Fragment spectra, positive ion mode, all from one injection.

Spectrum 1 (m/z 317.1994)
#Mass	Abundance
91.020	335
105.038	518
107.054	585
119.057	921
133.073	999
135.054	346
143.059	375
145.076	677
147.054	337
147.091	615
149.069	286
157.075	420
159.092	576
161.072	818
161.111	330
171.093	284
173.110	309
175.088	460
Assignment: Fragments with one fitting formula: 157.075 C10H9N2+, 147.091 C9H11N2+, 145.076 C9H9N2+. Eluted at 0.0 min.

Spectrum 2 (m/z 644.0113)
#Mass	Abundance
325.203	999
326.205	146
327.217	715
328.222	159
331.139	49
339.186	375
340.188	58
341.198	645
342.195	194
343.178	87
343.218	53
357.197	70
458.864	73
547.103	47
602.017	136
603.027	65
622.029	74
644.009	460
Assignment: Likely inorganic or metal-containing ion. A better scan would help confirm this. Eluted at 0.1 min.

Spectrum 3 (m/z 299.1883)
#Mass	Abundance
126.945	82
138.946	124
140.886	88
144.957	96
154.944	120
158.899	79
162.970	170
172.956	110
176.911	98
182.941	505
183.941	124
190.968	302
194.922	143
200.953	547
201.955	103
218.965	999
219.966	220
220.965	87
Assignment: Likely inorganic or metal-containing ion. Eluted at 0.2 min.

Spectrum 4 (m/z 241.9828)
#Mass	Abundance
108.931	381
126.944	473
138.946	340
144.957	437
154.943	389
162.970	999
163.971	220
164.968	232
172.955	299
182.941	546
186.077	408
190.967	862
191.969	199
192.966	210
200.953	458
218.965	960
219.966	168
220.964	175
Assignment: Likely inorganic or metal-containing ion. Eluted at 0.2 min.

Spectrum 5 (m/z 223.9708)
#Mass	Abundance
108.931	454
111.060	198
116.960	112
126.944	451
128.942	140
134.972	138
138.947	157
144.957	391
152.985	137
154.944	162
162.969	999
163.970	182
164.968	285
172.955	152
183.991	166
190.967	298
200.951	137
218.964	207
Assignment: Likely inorganic or metal-containing ion. Eluted at 0.2 min.

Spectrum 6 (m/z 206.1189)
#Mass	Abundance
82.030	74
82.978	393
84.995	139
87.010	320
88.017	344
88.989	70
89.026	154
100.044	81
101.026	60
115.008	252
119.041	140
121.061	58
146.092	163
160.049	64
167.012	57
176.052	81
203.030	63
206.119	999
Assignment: No confident match or formula. Eluted at 0.3 min.

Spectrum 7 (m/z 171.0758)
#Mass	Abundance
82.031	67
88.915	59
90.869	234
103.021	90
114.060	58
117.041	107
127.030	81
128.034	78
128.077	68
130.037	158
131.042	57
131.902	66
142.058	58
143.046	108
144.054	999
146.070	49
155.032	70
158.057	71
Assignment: Fragments with one fitting formula: 143.046 C5H7N2O3+, 128.034 C5H6NO3+. Eluted at 0.4 min.

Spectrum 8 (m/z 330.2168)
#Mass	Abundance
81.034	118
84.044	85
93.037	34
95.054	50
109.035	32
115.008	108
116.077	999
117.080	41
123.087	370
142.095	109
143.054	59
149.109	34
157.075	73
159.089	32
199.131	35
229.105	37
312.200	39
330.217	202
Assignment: Fragments with one fitting formula: 84.044 C4H6NO+, 81.034 C5H5O+. Eluted at 0.4 min.

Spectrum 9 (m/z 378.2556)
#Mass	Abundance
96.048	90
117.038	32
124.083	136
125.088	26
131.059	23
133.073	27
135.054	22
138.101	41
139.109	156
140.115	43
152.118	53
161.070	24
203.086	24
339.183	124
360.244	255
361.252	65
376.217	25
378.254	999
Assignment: Losses from the precursor: H2O to 360.244. Fragments with one fitting formula: 152.118 C8H14N3+. Eluted at 0.5 min.

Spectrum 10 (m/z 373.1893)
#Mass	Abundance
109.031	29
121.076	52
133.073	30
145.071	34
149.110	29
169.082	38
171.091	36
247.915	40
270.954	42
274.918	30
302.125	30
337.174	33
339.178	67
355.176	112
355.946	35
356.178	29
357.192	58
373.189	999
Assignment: Fragments with one fitting formula: 121.076 C7H9N2+. Eluted at 1.2 min.

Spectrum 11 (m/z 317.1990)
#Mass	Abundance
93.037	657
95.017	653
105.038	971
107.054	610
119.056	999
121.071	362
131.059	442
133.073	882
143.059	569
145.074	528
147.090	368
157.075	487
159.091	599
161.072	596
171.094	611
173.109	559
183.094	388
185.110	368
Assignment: Not annotated. Eluted at 1.2 min.

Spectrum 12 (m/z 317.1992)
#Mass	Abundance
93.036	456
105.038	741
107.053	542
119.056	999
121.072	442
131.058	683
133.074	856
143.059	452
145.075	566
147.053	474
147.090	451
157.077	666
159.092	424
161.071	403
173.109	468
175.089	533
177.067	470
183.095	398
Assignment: Fragments with one fitting formula: 159.092 C10H11N2+. Often a marker: 159.092 (tryptophan immonium); isomers are possible. Eluted at 2.0 min.

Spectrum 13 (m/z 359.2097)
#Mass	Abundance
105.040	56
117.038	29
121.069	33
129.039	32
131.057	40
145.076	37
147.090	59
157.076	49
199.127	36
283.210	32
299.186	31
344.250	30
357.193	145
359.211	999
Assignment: Fragments with one fitting formula: 157.076 C10H9N2+, 145.076 C9H9N2+. Eluted at 2.4 min.

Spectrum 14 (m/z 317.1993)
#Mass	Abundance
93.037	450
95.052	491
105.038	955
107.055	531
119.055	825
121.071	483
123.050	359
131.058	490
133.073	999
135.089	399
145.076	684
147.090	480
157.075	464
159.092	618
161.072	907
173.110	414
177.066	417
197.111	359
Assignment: Fragments with one fitting formula: 159.092 C10H11N2+, 145.076 C9H9N2+. Often a marker: 159.092 (tryptophan immonium); isomers are possible. Eluted at 2.6 min.

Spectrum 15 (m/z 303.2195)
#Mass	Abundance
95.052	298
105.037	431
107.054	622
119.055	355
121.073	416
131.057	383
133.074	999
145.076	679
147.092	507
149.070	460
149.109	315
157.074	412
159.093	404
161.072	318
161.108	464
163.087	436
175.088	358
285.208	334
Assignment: Losses from the precursor: H2O to 285.208. Fragments with one fitting formula: 161.108 C10H13N2+, 147.092 C9H11N2+, 145.076 C9H9N2+. Eluted at 2.6 min.

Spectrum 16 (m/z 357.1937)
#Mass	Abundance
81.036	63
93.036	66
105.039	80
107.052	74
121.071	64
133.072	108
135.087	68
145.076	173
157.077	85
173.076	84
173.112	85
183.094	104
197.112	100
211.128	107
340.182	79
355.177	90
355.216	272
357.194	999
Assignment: Fragments with one fitting formula: 145.076 C9H9N2+. Eluted at 3.1 min.

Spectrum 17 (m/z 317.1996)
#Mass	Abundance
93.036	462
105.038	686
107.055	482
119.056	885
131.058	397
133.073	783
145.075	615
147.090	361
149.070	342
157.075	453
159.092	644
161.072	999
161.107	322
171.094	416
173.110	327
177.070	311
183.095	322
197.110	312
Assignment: Fragments with one fitting formula: 161.107 C10H13N2+, 159.092 C10H11N2+. Often a marker: 159.092 (tryptophan immonium); isomers are possible. Eluted at 3.1 min.

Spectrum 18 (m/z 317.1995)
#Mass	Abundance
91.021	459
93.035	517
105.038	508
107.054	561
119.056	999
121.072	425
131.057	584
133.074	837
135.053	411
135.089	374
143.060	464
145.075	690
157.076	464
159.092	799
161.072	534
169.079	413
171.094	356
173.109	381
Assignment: Fragments with one fitting formula: 159.092 C10H11N2+, 157.076 C10H9N2+. Often a marker: 159.092 (tryptophan immonium); isomers are possible. Eluted at 3.8 min.

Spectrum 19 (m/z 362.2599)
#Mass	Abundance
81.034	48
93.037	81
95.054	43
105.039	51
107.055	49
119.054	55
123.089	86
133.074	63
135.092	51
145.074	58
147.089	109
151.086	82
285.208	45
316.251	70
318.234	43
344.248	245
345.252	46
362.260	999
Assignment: Losses from the precursor: H2O to 344.248. Fragments with one fitting formula: 135.092 C8H11N2+, 81.034 C5H5O+. Eluted at 4.0 min.

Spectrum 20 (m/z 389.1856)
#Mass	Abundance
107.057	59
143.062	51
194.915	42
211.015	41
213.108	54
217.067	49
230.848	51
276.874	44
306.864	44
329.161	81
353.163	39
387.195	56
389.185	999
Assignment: Tentative composition C24H25N2O3+. A better scan would help confirm this. Eluted at 4.4 min.

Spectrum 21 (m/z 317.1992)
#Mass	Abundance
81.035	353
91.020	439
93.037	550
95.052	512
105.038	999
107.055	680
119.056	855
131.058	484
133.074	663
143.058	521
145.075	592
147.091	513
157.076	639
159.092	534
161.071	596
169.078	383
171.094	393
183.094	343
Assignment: Fragments with one fitting formula: 159.092 C10H11N2+, 157.076 C10H9N2+. Often a marker: 159.092 (tryptophan immonium); isomers are possible. Eluted at 4.4 min.

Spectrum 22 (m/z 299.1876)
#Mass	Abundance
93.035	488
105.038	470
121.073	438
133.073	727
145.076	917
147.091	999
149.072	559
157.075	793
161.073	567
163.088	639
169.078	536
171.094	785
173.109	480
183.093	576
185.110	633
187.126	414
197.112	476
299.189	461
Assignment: Fragments with one fitting formula: 157.075 C10H9N2+, 145.076 C9H9N2+. Eluted at 4.6 min.

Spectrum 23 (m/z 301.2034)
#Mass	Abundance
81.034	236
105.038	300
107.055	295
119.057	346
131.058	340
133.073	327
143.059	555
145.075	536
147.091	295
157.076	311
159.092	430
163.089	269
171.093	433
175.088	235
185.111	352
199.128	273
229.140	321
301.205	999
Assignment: Fragments with one fitting formula: 159.092 C10H11N2+, 157.076 C10H9N2+, 147.091 C9H11N2+. Often a marker: 159.092 (tryptophan immonium); isomers are possible. Eluted at 4.7 min.

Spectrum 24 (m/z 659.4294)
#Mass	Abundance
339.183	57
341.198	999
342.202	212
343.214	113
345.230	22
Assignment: Tentative composition C40H60NaO6+. Another ion of the same compound would help confirm this. Eluted at 4.7 min.

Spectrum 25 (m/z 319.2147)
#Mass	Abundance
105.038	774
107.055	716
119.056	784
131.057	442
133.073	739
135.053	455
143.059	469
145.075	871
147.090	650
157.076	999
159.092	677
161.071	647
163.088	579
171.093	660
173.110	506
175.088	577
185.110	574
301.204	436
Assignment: Losses from the precursor: H2O to 301.204. Fragments with one fitting formula: 159.092 C10H11N2+, 157.076 C10H9N2+. Often a marker: 159.092 (tryptophan immonium); isomers are possible. Eluted at 4.8 min.

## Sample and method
Species: Sarcophyton glaucum
Mass spectrometer: maXis
Material: soft coral tissue, dried
Method: C18 reverse phase, ESI positive, maXis
Genotype: clade F
Extract: dichloromethane-methanol (1:1)
Latitude and longitude as deposited: 7.31 N, 134.52 E
Dataset: Sarcophyton coral samples from Palau
